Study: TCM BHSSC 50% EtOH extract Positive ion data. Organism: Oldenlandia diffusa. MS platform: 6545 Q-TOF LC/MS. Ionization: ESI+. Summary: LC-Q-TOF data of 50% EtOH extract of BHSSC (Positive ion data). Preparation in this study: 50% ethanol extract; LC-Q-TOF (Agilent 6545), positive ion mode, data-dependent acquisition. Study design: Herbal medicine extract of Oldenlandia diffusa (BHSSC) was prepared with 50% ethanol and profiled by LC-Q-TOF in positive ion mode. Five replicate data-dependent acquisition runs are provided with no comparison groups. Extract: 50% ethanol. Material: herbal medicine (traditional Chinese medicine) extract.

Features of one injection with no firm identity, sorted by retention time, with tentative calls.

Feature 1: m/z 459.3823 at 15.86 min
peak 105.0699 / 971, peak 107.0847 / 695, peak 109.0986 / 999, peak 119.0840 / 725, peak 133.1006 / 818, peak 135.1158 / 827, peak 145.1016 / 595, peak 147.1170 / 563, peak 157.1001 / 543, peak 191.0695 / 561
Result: C30H51O3+; most likely C30H50O3 as [M+H]+. No structure assigned.
Assigned peaks: 105.0699 C8H9+ | 107.0847 C8H11+ | 119.0840 C9H11+ | 135.1158 C10H15+ | 147.1170 C11H15+ | 157.1001 C12H13+ | 191.0695 C11H11O3+
Ranked candidates for C30H50O3 [M+H]+: soyasapogenol B, CC1(C)CC(O)C2(C)CCC3(C)C(=CCC4C5(C)CCC(O)C(C)(CO)C5CCC43C)C2C1 0.13 | Lycoclavanol, CC12CCC3C(C)(CO)C(O)CCC3(C)C1CCC1C(=CCC3C(C)(C)C(O)CCC13C)C2 0.03 | CC(C)(O)C1CCC(C2CCC3(C)C4CCC5C(C)(C)C(O)CCC56CC46CCC23C)CO1 0.03 | other 0.81

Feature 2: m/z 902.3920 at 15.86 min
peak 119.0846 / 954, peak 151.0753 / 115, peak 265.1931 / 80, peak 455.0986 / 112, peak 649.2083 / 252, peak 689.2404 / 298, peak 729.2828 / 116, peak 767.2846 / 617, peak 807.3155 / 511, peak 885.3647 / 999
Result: Ion formula probably C53H62NO8P2+.
Assigned peaks: 119.0846 C9H11+ | 151.0753 C9H11O2+ | 265.1931 C20H25+ | 455.0986 C20H25O8P2+ | 689.2404 C38H43O8P2+ | 767.2846 C44H49O8P2+ | 807.3155 C47H53O8P2+ loss of C6H9N | 885.3647 C53H59O8P2+ loss of NH3
Ranked candidates for C53H58O8P2 [M+NH4]+: CC(C)(c1ccccc1)c1ccc(OP2(=O)OCC3(CO2)COP(=O)(Oc2ccc(C(C)(C)c4ccccc4)cc2C(C)(C)c2ccccc2)OC3)c(C(C)(C)c2ccccc2)c1 0.46 | other 0.54

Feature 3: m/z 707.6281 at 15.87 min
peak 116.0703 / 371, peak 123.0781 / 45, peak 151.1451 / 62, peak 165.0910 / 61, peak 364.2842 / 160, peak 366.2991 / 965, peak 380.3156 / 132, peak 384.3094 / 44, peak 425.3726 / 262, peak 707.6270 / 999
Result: Ion formula probably C43H83N2O5+.
Assigned peaks: 116.0703 C5H10NO2+ | 165.0910 C10H13O2+ | 364.2842 C25H36N2+• | 366.2991 C22H40NO3+ | 380.3156 C26H40N2+• | 384.3094 C22H42NO4+ | 425.3726 C25H49N2O3+ | 707.6270 precursor

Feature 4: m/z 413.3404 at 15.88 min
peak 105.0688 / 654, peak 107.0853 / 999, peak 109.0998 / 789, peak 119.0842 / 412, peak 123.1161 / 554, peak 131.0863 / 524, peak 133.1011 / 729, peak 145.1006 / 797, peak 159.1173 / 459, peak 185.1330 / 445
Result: C28H45O2+; most likely C28H44O2 as [M+H]+. No structure assigned. This scan alone may not settle the call.
Assigned peaks: 105.0688 C8H9+ | 107.0853 C8H11+ | 109.0998 C8H13+ | 119.0842 C9H11+ | 123.1161 C9H15+ | 145.1006 C11H13+
Ranked candidates: 1alpha-hydroxyvitamin D2, C=C1C(=CC=C2CCCC3(C)C2CCC3C(C)C=CC(C)C(C)C)CC(O)CC1O as [M+H]+ 0.45 | 1alpha,25-Dihydroxy-2Z-ethylidene-19-norvitamin D3, CC=C1C(O)CC(=CC=C2CCCC3(C)C2CCC3C(C)CCCC(C)(C)O)CC1O as [M+H-H2O]+ 0.06 | other 0.49

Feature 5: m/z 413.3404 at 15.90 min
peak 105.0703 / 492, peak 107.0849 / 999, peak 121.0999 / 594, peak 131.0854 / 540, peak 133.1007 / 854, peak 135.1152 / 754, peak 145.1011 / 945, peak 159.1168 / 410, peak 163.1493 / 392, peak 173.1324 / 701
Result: [M+H]+ of C28H44O2; a weak lead is 1alpha-hydroxyvitamin D2, C=C1C(=CC=C2CCCC3(C)C2CCC3C(C)C=CC(C)C(C)C)CC(O)CC1O or something close to it.
Assigned peaks: 105.0703 C8H9+ | 107.0849 C8H11+ | 131.0854 C10H11+ | 135.1152 C10H15+ | 145.1011 C11H13+ | 159.1168 C12H15+ | 173.1324 C13H17+
Ranked candidates for C28H44O2 [M+H]+: 1alpha-hydroxyvitamin D2, C=C1C(=CC=C2CCCC3(C)C2CCC3C(C)C=CC(C)C(C)C)CC(O)CC1O 0.39 | 25-hydroxyvitamin D2, C=C1CCC(O)CC1=CC=C1CCCC2(C)C1CCC2C(C)C=CC(C)C(C)(C)O 0.13 | other 0.48

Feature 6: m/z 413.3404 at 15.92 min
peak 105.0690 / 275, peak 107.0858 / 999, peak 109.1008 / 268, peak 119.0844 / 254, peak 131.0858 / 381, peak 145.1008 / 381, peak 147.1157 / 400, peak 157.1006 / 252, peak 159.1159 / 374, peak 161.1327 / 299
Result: C28H45O2+; most likely C28H44O2 as [M+H]+. No structure assigned.
Assigned peaks: 105.0690 C8H9+ | 107.0858 C8H11+ | 109.1008 C8H13+ | 119.0844 C9H11+ | 131.0858 C10H11+ | 145.1008 C11H13+ | 147.1157 C11H15+ | 157.1006 C12H13+ | 159.1159 C12H15+ | 161.1327 C12H17+
Ranked candidates: 1alpha-hydroxyvitamin D2, C=C1C(=CC=C2CCCC3(C)C2CCC3C(C)C=CC(C)C(C)C)CC(O)CC1O as [M+H]+ 0.50 | 1alpha,25-Dihydroxy-2Z-ethylidene-19-norvitamin D3, CC=C1C(O)CC(=CC=C2CCCC3(C)C2CCC3C(C)CCCC(C)(C)O)CC1O as [M+H-H2O]+ 0.06 | other 0.44

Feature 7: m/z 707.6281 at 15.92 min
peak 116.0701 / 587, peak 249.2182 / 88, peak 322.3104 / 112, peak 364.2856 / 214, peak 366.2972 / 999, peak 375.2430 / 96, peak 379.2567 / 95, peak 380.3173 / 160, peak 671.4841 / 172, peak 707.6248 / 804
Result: Ion formula probably C43H83N2O5+. Class: Carboxylic acids and derivatives.
Assigned peaks: 116.0701 C5H10NO2+ | 364.2856 C25H36N2+• | 366.2972 C22H40NO3+ | 379.2567 C21H35N2O4+ | 380.3173 C26H40N2+• | 707.6248 precursor

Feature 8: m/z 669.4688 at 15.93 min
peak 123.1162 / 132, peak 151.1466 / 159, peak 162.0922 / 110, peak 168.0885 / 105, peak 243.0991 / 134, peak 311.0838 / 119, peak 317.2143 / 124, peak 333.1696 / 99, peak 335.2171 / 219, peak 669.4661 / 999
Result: Ion formula probably C39H66NaO7+.

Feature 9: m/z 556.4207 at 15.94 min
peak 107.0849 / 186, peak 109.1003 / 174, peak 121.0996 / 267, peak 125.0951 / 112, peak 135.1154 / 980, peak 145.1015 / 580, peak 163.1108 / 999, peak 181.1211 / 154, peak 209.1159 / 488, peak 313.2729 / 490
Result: Fragments with one fitting formula: 163.1108 C11H15O+, 125.0951 C8H13O+, 109.1003 C8H13+, 107.0849 C8H11+.

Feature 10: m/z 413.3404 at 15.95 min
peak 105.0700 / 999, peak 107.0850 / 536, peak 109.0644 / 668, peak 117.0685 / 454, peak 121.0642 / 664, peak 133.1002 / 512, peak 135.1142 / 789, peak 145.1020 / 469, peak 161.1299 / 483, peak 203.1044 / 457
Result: Ion formula C28H45O2+; adduct and structure open.

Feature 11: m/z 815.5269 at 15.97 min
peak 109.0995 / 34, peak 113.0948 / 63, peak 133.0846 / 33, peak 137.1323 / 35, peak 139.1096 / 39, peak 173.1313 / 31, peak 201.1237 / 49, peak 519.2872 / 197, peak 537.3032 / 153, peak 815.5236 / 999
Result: Fragments with one fitting formula: 173.1313 C13H17+, 137.1323 C10H17+.

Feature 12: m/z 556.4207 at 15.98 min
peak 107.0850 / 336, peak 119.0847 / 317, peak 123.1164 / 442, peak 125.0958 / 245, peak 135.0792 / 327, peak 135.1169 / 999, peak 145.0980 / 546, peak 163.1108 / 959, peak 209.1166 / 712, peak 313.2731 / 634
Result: Fragments with one fitting formula: 163.1108 C11H15O+, 125.0958 C8H13O+, 123.1164 C9H15+, 119.0847 C9H11+, 107.0850 C8H11+.

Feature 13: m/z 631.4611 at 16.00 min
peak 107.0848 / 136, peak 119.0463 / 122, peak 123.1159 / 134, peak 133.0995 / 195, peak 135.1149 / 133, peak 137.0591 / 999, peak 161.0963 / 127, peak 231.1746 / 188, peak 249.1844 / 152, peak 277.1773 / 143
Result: Fragments with one fitting formula: 137.0591 C8H9O2+, 123.1159 C9H15+, 107.0848 C8H11+.

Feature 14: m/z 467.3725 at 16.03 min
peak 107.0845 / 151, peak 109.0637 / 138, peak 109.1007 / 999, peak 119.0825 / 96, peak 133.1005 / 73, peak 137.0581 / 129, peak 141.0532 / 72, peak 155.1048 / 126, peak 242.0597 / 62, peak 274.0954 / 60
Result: Ion formula probably C28H51O5+.
Assigned peaks: 107.0845 C8H11+ | 109.0637 C7H9O+ | 109.1007 C8H13+ | 137.0581 C8H9O2+ | 141.0532 C7H9O3+

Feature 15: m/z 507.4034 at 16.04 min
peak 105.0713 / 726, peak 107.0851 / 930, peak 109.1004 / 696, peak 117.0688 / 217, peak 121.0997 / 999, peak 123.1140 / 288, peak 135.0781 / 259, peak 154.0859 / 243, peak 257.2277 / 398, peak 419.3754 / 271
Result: Ion formula probably C31H55O5+. This scan alone may not settle the call.
Assigned peaks: 107.0851 C8H11+ | 109.1004 C8H13+ | 117.0688 C9H9+
